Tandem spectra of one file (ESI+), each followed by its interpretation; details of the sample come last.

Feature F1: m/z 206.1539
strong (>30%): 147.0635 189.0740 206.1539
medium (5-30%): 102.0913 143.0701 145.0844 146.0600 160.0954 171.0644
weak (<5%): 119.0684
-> Best ion formula, uncertain: C13H20NO+. Another ion of the same compound would help confirm this. Some main peaks are unassigned, so the spectrum may be mixed. RT = 0.9 min

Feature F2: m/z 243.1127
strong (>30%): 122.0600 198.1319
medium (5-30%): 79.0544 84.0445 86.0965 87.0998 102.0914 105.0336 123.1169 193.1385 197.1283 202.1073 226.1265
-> Best ion formula, uncertain: C14H15N2O2+. RT = 1.1 min

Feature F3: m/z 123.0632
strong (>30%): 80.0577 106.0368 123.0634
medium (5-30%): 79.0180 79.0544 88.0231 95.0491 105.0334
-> Losses from the precursor: NH3 to 106.0368, HNCO to 80.0577. Composition C7H8NO+; not identified further. The selected precursor is its M+1 isotope peak. RT = 1.2 min

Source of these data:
Organism: Homo sapiens
MS platform: Q Exactive
Preparation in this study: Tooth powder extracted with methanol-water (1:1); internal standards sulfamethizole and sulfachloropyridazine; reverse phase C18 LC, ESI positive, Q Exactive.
Extract: methanol-water (1:1)
Material: tooth powder
Method: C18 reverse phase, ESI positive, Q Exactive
Clinical group: no disease reported
Study: phase2 1000 teeth
Tags: Teeth, Stains
Repository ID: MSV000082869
